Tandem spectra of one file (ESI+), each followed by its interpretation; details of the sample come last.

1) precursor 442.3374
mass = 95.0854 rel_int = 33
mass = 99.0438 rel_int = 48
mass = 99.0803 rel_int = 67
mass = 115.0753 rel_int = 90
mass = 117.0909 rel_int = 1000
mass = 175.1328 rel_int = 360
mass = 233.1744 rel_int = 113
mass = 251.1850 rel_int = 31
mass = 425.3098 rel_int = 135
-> [M+NH4]+ of C21H44O8, probably PPG (7), CC(O)COC(C)COC(C)COC(C)COC(C)COC(C)COC(C)CO. Class: Organooxygen compounds. (p = 0.74). Retention 4.0 min.
Candidates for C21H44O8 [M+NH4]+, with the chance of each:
PPG (7), CC(O)COC(C)COC(C)COC(C)COC(C)COC(C)COC(C)CO: 0.74
CC(O)COCC(C)OCC(C)OCC(C)OCC(C)OCC(C)OCC(C)O: 0.04
something else: 0.22
Peak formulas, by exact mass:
m/z 99.0438 C5H7O2+
m/z 99.0803 C6H11O+
m/z 115.0753 C6H11O2+
m/z 117.0909 C6H13O2+
m/z 175.1328 C9H19O3+
m/z 233.1744 C12H25O4+
m/z 425.3098 C21H45O8+ loss of NH3

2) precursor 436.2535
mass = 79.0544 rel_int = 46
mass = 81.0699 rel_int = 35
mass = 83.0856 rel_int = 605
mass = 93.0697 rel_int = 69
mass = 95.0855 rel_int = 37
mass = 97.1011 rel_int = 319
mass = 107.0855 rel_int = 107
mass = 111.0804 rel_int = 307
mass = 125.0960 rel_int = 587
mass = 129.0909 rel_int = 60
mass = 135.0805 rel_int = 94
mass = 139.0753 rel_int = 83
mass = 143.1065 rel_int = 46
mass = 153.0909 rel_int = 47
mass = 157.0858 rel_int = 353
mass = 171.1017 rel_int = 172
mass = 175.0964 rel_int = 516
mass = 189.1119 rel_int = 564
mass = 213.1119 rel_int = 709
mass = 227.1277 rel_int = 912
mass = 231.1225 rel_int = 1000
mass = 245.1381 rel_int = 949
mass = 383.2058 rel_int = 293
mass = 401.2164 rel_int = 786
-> Tentative composition C20H38NO9+. Retention 4.1 min.
Peak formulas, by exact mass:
m/z 79.0544 C6H7+
m/z 83.0856 C6H11+
m/z 93.0697 C7H9+
m/z 97.1011 C7H13+
m/z 107.0855 C8H11+
m/z 111.0804 C7H11O+
m/z 129.0909 C7H13O2+
m/z 139.0753 C8H11O2+
m/z 143.1065 C8H15O2+
m/z 153.0909 C9H13O2+
m/z 157.0858 C8H13O3+
m/z 171.1017 C9H15O3+
m/z 175.0964 C8H15O4+
m/z 189.1119 C9H17O4+
m/z 213.1119 C11H17O4+
m/z 227.1277 C12H19O4+
m/z 231.1225 C11H19O5+
m/z 245.1381 C12H21O5+
m/z 383.2058 C20H31O7+ loss of 2 H2O + NH3
m/z 401.2164 C20H33O8+ loss of H2O + NH3

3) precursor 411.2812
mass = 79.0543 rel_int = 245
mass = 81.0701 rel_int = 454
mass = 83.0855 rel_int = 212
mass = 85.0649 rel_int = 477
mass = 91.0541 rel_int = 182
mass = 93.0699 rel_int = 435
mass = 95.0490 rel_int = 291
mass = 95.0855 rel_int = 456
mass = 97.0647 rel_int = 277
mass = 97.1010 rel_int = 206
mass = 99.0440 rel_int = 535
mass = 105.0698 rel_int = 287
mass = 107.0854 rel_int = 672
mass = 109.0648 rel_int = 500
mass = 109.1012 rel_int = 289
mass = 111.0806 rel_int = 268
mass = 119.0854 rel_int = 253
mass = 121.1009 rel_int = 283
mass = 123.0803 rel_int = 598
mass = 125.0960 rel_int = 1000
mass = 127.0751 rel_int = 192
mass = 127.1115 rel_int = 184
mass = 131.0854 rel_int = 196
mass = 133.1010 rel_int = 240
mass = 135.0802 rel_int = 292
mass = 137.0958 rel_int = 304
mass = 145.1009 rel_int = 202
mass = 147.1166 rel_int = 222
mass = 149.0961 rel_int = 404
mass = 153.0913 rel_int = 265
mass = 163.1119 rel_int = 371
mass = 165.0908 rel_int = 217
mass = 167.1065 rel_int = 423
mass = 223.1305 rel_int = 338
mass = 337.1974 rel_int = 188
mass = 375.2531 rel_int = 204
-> Fragments with one fitting formula: 163.1119 C11H15O+, 149.0961 C10H13O+, 147.1166 C11H15+, 145.1009 C11H13+, 131.0854 C10H11+, 119.0854 C9H11+, 111.0806 C7H11O+, 109.1012 C8H13+, 109.0648 C7H9O+, 107.0854 C8H11+, 105.0698 C8H9+, 99.0440 C5H7O2+, 97.1010 C7H13+, 97.0647 C6H9O+, 95.0855 C7H11+, 95.0490 C6H7O+, 93.0699 C7H9+, 91.0541 C7H7+, 85.0649 C5H9O+, 83.0855 C6H11+, 81.0701 C6H9+, 79.0543 C6H7+. No confident formula. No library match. Retention 4.0 min.

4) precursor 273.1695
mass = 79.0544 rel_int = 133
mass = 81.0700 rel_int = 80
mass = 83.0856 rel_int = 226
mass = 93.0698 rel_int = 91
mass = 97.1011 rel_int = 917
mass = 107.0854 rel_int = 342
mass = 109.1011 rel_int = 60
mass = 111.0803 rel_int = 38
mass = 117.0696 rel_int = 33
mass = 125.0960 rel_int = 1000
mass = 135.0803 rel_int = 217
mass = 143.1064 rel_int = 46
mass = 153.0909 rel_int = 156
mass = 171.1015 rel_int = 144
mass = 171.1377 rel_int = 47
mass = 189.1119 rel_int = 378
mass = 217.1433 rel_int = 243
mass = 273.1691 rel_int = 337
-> Likely formula C14H24O5 ([M+H]+, ion C14H25O5+). (p = 0.84). Retention 3.9 min.
Peak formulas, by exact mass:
m/z 79.0544 C6H7+
m/z 81.0700 C6H9+
m/z 83.0856 C6H11+
m/z 93.0698 C7H9+
m/z 97.1011 C7H13+
m/z 107.0854 C8H11+
m/z 109.1011 C8H13+
m/z 143.1064 C8H15O2+
m/z 153.0909 C9H13O2+
m/z 171.1015 C9H15O3+
m/z 171.1377 C10H19O2+
m/z 189.1119 C9H17O4+ loss of C5H8O
m/z 217.1433 C11H21O4+ loss of C3H4O
m/z 273.1691 precursor

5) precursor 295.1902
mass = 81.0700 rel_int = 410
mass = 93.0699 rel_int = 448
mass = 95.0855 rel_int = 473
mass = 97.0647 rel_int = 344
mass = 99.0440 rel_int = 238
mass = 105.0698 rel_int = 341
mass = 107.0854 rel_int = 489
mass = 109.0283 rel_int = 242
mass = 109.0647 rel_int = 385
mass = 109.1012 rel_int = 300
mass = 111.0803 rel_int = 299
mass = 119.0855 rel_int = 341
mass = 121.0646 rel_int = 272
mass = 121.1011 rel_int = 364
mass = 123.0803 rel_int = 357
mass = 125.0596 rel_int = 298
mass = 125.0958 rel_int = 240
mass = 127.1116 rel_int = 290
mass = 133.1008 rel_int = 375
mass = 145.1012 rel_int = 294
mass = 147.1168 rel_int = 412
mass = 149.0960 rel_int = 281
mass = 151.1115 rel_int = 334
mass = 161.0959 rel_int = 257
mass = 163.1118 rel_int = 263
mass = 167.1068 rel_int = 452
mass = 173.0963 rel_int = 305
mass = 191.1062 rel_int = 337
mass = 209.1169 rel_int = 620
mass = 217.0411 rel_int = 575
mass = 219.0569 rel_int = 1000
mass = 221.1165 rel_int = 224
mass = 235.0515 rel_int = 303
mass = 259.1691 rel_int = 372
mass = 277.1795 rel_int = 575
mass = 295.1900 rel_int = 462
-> The ion is C17H27O4+. (p = 0.99). Retention 4.0 min.
Peak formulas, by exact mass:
m/z 81.0700 C6H9+
m/z 93.0699 C7H9+
m/z 95.0855 C7H11+
m/z 97.0647 C6H9O+
m/z 99.0440 C5H7O2+
m/z 105.0698 C8H9+
m/z 107.0854 C8H11+
m/z 109.0283 C6H5O2+
m/z 109.0647 C7H9O+
m/z 109.1012 C8H13+
m/z 111.0803 C7H11O+
m/z 119.0855 C9H11+
m/z 121.0646 C8H9O+
m/z 125.0596 C7H9O2+
m/z 127.1116 C8H15O+
m/z 145.1012 C11H13+
m/z 147.1168 C11H15+
m/z 149.0960 C10H13O+
m/z 151.1115 C10H15O+
m/z 161.0959 C11H13O+
m/z 163.1118 C11H15O+
m/z 167.1068 C10H15O2+
m/z 191.1062 C12H15O2+
m/z 209.1169 C12H17O3+ loss of C5H10O
m/z 221.1165 C13H17O3+ loss of C4H10O
m/z 259.1691 C17H23O2+ loss of 2 H2O
m/z 277.1795 C17H25O3+ loss of H2O
m/z 295.1900 precursor

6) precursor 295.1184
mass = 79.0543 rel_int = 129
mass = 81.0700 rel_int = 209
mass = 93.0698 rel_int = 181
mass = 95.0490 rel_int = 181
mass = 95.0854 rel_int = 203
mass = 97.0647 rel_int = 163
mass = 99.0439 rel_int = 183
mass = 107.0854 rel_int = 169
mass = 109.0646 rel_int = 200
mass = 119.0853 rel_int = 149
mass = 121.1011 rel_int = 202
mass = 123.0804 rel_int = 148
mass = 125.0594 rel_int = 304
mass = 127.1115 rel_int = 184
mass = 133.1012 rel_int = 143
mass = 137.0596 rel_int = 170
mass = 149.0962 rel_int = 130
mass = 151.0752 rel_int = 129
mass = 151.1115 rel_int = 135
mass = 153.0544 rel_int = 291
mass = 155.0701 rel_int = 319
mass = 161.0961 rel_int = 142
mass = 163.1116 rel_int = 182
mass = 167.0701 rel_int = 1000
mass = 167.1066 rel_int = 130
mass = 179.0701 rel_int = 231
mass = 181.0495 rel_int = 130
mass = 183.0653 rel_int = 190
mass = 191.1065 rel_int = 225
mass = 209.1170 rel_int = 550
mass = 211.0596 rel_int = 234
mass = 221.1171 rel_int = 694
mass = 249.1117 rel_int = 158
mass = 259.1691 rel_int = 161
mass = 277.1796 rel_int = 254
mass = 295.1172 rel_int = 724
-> Tentative composition C15H19O6+. (p = 0.79). Retention 3.9 min.
Candidates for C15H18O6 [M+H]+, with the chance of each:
Tutin, C=C(C)C1C2OC(=O)C1C1(O)C3OC3C3(CO3)C1(C)C2O: 0.12
Corianin, C=C(C)C1C2OC(=O)C1C1(O)C3OC3C3(O)COC2C31C: 0.04
something else: 0.84
Peak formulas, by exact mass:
m/z 79.0543 C6H7+
m/z 81.0700 C6H9+
m/z 93.0698 C7H9+
m/z 95.0490 C6H7O+
m/z 95.0854 C7H11+
m/z 97.0647 C6H9O+
m/z 99.0439 C5H7O2+
m/z 107.0854 C8H11+
m/z 109.0646 C7H9O+
m/z 119.0853 C9H11+
m/z 125.0594 C7H9O2+
m/z 127.1115 C8H15O+
m/z 137.0596 C8H9O2+
m/z 149.0962 C10H13O+
m/z 151.0752 C9H11O2+
m/z 151.1115 C10H15O+
m/z 153.0544 C8H9O3+
m/z 155.0701 C8H11O3+
m/z 161.0961 C11H13O+
m/z 163.1116 C11H15O+
m/z 167.0701 C9H11O3+
m/z 167.1066 C10H15O2+
m/z 179.0701 C10H11O3+
m/z 181.0495 C9H9O4+
m/z 183.0653 C9H11O4+
m/z 191.1065 C12H15O2+
m/z 209.1170 C12H17O3+ loss of C3H2O3
m/z 211.0596 C10H11O5+ loss of C5H8O
m/z 221.1171 C13H17O3+ loss of C2H2O3
m/z 249.1117 C14H17O4+ loss of CH2O2
m/z 295.1172 precursor

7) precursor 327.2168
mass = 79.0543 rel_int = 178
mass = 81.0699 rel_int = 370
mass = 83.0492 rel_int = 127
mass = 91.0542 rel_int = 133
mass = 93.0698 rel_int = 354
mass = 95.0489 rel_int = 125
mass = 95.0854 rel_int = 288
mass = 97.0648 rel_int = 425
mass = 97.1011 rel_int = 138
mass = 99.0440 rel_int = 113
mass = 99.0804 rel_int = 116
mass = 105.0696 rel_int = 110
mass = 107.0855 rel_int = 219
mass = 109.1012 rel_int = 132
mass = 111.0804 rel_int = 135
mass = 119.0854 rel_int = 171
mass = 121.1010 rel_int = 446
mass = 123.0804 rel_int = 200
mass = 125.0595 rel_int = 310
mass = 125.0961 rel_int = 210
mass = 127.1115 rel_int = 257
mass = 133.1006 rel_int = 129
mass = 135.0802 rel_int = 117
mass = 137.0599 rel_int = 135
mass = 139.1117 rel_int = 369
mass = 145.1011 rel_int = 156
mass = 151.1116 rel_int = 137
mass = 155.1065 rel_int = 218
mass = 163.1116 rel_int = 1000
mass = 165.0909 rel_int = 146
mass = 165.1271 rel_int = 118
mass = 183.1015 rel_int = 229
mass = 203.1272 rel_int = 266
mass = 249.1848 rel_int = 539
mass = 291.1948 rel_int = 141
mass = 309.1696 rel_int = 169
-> Likely formula C18H30O5 ([M+H]+, ion C18H31O5+). (p = 0.76). Retention 4.0 min.
Peak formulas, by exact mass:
m/z 79.0543 C6H7+
m/z 81.0699 C6H9+
m/z 83.0492 C5H7O+
m/z 91.0542 C7H7+
m/z 93.0698 C7H9+
m/z 95.0489 C6H7O+
m/z 95.0854 C7H11+
m/z 97.0648 C6H9O+
m/z 97.1011 C7H13+
m/z 99.0440 C5H7O2+
m/z 99.0804 C6H11O+
m/z 105.0696 C8H9+
m/z 107.0855 C8H11+
m/z 109.1012 C8H13+
m/z 111.0804 C7H11O+
m/z 119.0854 C9H11+
m/z 125.0595 C7H9O2+
m/z 127.1115 C8H15O+
m/z 137.0599 C8H9O2+
m/z 139.1117 C9H15O+
m/z 145.1011 C11H13+
m/z 151.1116 C10H15O+
m/z 155.1065 C9H15O2+
m/z 163.1116 C11H15O+
m/z 165.0909 C10H13O2+
m/z 165.1271 C11H17O+
m/z 183.1015 C10H15O3+
m/z 203.1272 C10H19O4+
m/z 249.1848 C16H25O2+ loss of C2H6O3
m/z 291.1948 C18H27O3+ loss of 2 H2O

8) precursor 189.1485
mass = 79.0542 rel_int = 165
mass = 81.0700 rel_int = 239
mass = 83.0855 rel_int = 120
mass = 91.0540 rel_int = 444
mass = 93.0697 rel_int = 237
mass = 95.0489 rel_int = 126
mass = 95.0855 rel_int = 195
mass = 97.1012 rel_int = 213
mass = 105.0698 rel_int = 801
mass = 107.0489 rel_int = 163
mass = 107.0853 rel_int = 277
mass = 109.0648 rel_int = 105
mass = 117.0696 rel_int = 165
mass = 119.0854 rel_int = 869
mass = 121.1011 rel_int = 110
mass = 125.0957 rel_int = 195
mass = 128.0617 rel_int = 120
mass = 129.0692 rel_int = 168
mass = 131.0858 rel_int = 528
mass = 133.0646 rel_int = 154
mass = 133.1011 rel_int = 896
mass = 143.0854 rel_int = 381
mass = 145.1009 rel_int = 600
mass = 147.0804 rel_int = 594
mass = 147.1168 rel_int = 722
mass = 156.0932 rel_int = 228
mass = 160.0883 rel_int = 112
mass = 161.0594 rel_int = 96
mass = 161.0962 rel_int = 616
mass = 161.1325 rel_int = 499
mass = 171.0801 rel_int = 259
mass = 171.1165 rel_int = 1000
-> Likely formula C10H20O3 ([M+H]+, ion C10H21O3+). Retention 4.0 min.

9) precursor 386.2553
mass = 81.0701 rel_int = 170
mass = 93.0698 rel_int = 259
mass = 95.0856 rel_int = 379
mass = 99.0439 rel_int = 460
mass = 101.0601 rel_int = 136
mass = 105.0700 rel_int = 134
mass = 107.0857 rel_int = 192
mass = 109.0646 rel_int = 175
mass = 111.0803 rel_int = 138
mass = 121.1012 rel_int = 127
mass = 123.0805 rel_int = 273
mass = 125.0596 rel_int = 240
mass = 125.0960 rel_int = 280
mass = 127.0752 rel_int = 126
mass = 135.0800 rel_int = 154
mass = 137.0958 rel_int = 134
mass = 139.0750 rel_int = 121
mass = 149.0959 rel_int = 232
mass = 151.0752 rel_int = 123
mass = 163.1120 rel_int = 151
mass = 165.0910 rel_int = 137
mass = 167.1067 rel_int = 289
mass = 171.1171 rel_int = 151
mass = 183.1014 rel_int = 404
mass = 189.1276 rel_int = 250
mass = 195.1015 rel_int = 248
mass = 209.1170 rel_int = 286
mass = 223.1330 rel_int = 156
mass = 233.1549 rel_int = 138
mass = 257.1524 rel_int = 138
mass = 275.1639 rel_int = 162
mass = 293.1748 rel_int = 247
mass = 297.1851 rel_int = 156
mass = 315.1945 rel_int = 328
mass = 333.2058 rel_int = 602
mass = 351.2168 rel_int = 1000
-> Tentative composition C20H36NO6+. (p = 0.85). Retention 4.0 min.
Peak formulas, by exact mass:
m/z 81.0701 C6H9+
m/z 93.0698 C7H9+
m/z 95.0856 C7H11+
m/z 99.0439 C5H7O2+
m/z 101.0601 C5H9O2+
m/z 105.0700 C8H9+
m/z 107.0857 C8H11+
m/z 109.0646 C7H9O+
m/z 111.0803 C7H11O+
m/z 125.0596 C7H9O2+
m/z 127.0752 C7H11O2+
m/z 137.0958 C9H13O+
m/z 139.0750 C8H11O2+
m/z 149.0959 C10H13O+
m/z 151.0752 C9H11O2+
m/z 163.1120 C11H15O+
m/z 165.0910 C10H13O2+
m/z 167.1067 C10H15O2+
m/z 171.1171 C13H15+
m/z 183.1014 C10H15O3+
m/z 189.1276 C13H17O+
m/z 195.1015 C11H15O3+
m/z 209.1170 C12H17O3+
m/z 223.1330 C13H19O3+
m/z 257.1524 C17H21O2+
m/z 275.1639 C17H23O3+
m/z 293.1748 C17H25O4+ loss of C3H11NO2
m/z 297.1851 C20H25O2+ loss of H11NO4
m/z 315.1945 C20H27O3+ loss of H9NO3
m/z 333.2058 C20H29O4+ loss of 2 H2O + NH3
m/z 351.2168 C20H31O5+ loss of H2O + NH3

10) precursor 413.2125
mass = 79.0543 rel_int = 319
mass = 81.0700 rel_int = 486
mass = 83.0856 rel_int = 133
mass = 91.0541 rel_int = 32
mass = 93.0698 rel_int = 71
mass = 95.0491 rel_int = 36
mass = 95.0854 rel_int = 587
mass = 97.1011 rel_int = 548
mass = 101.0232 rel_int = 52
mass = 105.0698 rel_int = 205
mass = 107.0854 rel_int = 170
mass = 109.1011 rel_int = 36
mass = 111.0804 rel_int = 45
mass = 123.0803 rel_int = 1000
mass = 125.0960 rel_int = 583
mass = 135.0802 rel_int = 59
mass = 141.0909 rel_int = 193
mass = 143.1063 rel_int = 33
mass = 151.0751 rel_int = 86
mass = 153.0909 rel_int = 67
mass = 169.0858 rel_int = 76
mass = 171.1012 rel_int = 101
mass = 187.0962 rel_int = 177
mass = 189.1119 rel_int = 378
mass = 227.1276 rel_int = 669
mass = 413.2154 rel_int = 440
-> Tentative composition C19H34NaO8+. Retention 4.1 min.
Peak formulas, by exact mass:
m/z 79.0543 C6H7+
m/z 81.0700 C6H9+
m/z 83.0856 C6H11+
m/z 93.0698 C7H9+
m/z 95.0854 C7H11+
m/z 97.1011 C7H13+
m/z 101.0232 C4H5O3+
m/z 105.0698 C8H9+
m/z 107.0854 C8H11+
m/z 111.0804 C7H11O+
m/z 141.0909 C8H13O2+
m/z 151.0751 C9H11O2+
m/z 153.0909 C9H13O2+
m/z 169.0858 C9H13O3+
m/z 171.1012 C9H15O3+
m/z 187.0962 C9H15O4+
m/z 189.1119 C9H17O4+
m/z 227.1276 C12H19O4+
m/z 413.2154 precursor

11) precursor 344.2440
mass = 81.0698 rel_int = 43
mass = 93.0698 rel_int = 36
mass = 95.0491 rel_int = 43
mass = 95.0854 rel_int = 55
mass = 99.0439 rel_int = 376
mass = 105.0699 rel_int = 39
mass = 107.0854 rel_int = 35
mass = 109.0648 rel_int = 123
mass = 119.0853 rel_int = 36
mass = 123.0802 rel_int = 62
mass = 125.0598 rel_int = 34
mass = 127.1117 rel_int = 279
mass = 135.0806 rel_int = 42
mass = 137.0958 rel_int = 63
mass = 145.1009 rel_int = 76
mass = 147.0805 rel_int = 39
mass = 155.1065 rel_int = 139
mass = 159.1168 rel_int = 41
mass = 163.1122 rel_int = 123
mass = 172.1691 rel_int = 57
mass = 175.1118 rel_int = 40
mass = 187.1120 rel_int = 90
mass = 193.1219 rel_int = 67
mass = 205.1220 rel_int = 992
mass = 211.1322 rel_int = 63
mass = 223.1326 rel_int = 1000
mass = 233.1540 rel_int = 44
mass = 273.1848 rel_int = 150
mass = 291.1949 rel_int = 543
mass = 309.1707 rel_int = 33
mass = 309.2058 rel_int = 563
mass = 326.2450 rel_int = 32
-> Tentative composition C18H34NO5+. (p = 0.56). Retention 4.0 min.
Peak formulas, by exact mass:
m/z 81.0698 C6H9+
m/z 95.0491 C6H7O+
m/z 95.0854 C7H11+
m/z 99.0439 C5H7O2+
m/z 109.0648 C7H9O+
m/z 127.1117 C8H15O+
m/z 137.0958 C9H13O+
m/z 145.1009 C11H13+
m/z 155.1065 C9H15O2+
m/z 159.1168 C12H15+
m/z 163.1122 C11H15O+
m/z 172.1691 C10H22NO+
m/z 187.1120 C13H15O+
m/z 211.1322 C12H19O3+
m/z 233.1540 C15H21O2+
m/z 273.1848 C18H25O2+ loss of H9NO3
m/z 291.1949 C18H27O3+ loss of 2 H2O + NH3
m/z 309.2058 C18H29O4+ loss of H2O + NH3

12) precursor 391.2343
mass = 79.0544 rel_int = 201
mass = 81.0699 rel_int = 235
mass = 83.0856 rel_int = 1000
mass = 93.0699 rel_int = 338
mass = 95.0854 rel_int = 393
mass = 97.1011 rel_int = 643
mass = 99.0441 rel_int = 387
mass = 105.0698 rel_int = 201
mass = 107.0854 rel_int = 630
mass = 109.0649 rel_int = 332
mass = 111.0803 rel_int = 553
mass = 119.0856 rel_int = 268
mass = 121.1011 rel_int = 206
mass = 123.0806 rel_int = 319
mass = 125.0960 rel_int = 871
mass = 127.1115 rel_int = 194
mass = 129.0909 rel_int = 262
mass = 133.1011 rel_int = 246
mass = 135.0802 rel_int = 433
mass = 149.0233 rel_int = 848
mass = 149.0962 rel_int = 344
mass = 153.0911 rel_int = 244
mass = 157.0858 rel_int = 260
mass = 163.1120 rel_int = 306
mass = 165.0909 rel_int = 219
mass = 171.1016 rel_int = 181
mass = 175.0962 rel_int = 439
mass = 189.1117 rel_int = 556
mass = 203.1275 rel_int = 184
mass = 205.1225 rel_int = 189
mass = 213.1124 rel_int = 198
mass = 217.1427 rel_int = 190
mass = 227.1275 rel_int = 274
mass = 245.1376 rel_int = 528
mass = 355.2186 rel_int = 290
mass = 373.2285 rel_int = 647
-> Tentative composition C19H35O8+. Retention 3.9 min.
Peak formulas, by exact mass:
m/z 79.0544 C6H7+
m/z 81.0699 C6H9+
m/z 83.0856 C6H11+
m/z 93.0699 C7H9+
m/z 95.0854 C7H11+
m/z 97.1011 C7H13+
m/z 99.0441 C5H7O2+
m/z 105.0698 C8H9+
m/z 107.0854 C8H11+
m/z 109.0649 C7H9O+
m/z 111.0803 C7H11O+
m/z 119.0856 C9H11+
m/z 127.1115 C8H15O+
m/z 129.0909 C7H13O2+
m/z 149.0233 C8H5O3+
m/z 149.0962 C10H13O+
m/z 153.0911 C9H13O2+
m/z 157.0858 C8H13O3+
m/z 163.1120 C11H15O+
m/z 165.0909 C10H13O2+
m/z 171.1016 C9H15O3+
m/z 175.0962 C8H15O4+
m/z 189.1117 C9H17O4+
m/z 203.1275 C10H19O4+
m/z 205.1225 C13H17O2+
m/z 213.1124 C11H17O4+
m/z 217.1427 C11H21O4+
m/z 227.1275 C12H19O4+
m/z 245.1376 C12H21O5+

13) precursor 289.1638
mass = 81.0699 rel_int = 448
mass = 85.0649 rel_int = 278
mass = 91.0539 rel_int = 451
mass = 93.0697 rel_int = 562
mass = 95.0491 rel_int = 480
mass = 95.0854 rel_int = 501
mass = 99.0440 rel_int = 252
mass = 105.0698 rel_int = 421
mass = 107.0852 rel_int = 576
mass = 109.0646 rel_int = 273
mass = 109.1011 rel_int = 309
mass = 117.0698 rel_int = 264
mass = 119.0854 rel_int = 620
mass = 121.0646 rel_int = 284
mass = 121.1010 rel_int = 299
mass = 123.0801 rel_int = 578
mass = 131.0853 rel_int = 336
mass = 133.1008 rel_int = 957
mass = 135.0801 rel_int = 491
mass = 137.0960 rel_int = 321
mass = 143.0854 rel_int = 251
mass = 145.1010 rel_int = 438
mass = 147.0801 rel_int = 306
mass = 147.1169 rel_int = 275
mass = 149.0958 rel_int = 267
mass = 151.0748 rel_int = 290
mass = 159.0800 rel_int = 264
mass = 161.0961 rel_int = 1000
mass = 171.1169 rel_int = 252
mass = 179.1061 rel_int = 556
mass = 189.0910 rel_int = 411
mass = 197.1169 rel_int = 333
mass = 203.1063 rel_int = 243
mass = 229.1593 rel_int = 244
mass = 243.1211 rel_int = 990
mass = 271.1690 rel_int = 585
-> Neutral losses: C2H6O to 243.1211, C6H12O6 to 109.1011. Fragments with one fitting formula: 171.1169 C13H15+, 147.1169 C11H15+, 145.1010 C11H13+, 143.0854 C11H11+, 137.0960 C9H13O+, 131.0853 C10H11+, 121.0646 C8H9O+, 119.0854 C9H11+, 117.0698 C9H9+, 109.1011 C8H13+, 107.0852 C8H11+, 105.0698 C8H9+, 99.0440 C5H7O2+, 95.0854 C7H11+, 95.0491 C6H7O+, 93.0697 C7H9+, 85.0649 C5H9O+, 81.0699 C6H9+. No confident formula. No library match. Retention 4.1 min.

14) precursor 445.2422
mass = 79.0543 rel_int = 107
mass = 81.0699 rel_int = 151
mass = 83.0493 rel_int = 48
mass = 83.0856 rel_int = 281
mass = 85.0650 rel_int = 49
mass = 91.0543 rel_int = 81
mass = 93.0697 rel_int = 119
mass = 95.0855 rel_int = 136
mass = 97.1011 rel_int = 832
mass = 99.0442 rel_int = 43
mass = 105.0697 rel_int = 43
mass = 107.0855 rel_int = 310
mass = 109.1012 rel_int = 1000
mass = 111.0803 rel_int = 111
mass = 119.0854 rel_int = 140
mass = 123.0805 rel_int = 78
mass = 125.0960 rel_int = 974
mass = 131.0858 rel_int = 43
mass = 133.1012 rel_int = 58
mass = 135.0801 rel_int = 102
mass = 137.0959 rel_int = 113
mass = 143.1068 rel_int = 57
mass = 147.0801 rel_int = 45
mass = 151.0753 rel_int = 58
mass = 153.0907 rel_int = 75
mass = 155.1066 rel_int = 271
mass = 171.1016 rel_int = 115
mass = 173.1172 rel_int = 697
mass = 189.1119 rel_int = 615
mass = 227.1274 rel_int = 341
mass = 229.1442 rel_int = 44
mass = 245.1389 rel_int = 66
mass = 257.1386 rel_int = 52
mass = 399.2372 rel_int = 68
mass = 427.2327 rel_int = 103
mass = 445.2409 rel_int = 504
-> Likely formula C22H36O9 ([M+H]+, ion C22H37O9+). (p = 0.73). Retention 4.1 min.
Peak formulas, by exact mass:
m/z 79.0543 C6H7+
m/z 81.0699 C6H9+
m/z 83.0493 C5H7O+
m/z 83.0856 C6H11+
m/z 85.0650 C5H9O+
m/z 91.0543 C7H7+
m/z 93.0697 C7H9+
m/z 95.0855 C7H11+
m/z 97.1011 C7H13+
m/z 99.0442 C5H7O2+
m/z 105.0697 C8H9+
m/z 107.0855 C8H11+
m/z 109.1012 C8H13+
m/z 111.0803 C7H11O+
m/z 119.0854 C9H11+
m/z 131.0858 C10H11+
m/z 137.0959 C9H13O+
m/z 143.1068 C8H15O2+
m/z 147.0801 C10H11O+
m/z 151.0753 C9H11O2+
m/z 153.0907 C9H13O2+
m/z 155.1066 C9H15O2+
m/z 171.1016 C9H15O3+
m/z 173.1172 C9H17O3+
m/z 189.1119 C9H17O4+
m/z 227.1274 C12H19O4+
m/z 229.1442 C12H21O4+
m/z 245.1389 C12H21O5+
m/z 257.1386 C13H21O5+
m/z 399.2372 C21H35O7+ loss of CH2O2
m/z 427.2327 C22H35O8+ loss of H2O
m/z 445.2409 precursor

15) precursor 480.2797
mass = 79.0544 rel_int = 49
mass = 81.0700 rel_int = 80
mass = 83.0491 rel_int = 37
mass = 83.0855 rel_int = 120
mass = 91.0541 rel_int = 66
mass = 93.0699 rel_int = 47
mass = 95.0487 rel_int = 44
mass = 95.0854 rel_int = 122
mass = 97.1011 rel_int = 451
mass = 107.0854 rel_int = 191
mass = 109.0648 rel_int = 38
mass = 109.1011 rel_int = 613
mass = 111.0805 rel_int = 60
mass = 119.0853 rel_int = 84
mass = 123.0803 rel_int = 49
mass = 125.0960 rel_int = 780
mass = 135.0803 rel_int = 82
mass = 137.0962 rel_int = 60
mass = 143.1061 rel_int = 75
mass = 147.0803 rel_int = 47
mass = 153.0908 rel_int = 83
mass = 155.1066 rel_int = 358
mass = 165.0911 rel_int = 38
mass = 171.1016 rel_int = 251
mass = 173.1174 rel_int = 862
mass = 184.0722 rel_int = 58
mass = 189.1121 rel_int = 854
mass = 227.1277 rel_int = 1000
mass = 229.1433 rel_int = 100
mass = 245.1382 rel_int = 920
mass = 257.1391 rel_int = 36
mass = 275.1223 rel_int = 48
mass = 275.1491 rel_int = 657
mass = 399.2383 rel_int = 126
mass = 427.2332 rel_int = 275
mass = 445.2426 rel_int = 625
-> Tentative composition C22H42NO10+. Retention 4.1 min.
Peak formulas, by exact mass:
m/z 79.0544 C6H7+
m/z 81.0700 C6H9+
m/z 83.0855 C6H11+
m/z 91.0541 C7H7+
m/z 93.0699 C7H9+
m/z 95.0487 C6H7O+
m/z 95.0854 C7H11+
m/z 97.1011 C7H13+
m/z 107.0854 C8H11+
m/z 109.1011 C8H13+
m/z 111.0805 C7H11O+
m/z 119.0853 C9H11+
m/z 137.0962 C9H13O+
m/z 143.1061 C8H15O2+
m/z 147.0803 C10H11O+
m/z 153.0908 C9H13O2+
m/z 155.1066 C9H15O2+
m/z 171.1016 C9H15O3+
m/z 173.1174 C9H17O3+
m/z 189.1121 C9H17O4+
m/z 227.1277 C12H19O4+
m/z 229.1433 C12H21O4+
m/z 245.1382 C12H21O5+
m/z 275.1491 C13H23O6+
m/z 399.2383 C21H35O7+ loss of CH7NO3
m/z 427.2332 C22H35O8+ loss of 2 H2O + NH3
m/z 445.2426 C22H37O9+ loss of H2O + NH3

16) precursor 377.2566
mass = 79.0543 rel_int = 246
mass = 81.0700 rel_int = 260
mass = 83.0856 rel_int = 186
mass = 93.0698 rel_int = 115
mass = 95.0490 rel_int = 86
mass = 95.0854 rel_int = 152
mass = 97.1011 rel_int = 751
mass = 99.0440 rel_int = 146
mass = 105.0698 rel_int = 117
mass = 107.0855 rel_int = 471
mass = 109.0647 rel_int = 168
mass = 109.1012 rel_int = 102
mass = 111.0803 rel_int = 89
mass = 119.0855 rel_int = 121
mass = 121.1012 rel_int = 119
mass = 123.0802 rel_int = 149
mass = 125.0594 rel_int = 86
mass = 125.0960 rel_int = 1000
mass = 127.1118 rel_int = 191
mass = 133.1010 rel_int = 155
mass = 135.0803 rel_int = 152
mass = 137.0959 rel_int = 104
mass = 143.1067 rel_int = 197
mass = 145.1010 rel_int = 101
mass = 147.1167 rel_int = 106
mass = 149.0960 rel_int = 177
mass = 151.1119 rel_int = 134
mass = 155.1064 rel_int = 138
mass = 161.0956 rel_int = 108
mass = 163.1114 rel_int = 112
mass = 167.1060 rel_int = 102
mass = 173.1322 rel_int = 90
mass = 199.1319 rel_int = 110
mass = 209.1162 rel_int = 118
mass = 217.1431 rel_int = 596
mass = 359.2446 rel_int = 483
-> Fragments with one fitting formula: 173.1322 C13H17+, 151.1119 C10H15O+, 149.0960 C10H13O+, 147.1167 C11H15+, 145.1010 C11H13+, 143.1067 C8H15O2+, 127.1118 C8H15O+, 119.0855 C9H11+, 109.1012 C8H13+, 109.0647 C7H9O+, 107.0855 C8H11+, 105.0698 C8H9+, 99.0440 C5H7O2+, 97.1011 C7H13+, 95.0854 C7H11+, 95.0490 C6H7O+, 93.0698 C7H9+, 83.0856 C6H11+, 81.0700 C6H9+, 79.0543 C6H7+. Ranked ion formulas (unconfirmed): C18H38N2O4P+ 0.14. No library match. Retention 4.0 min.

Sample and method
Organism listed for the study: Homo sapiens
Instrument: Q Exactive
Sample: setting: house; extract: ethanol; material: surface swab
Dataset: Homechem LCMS data
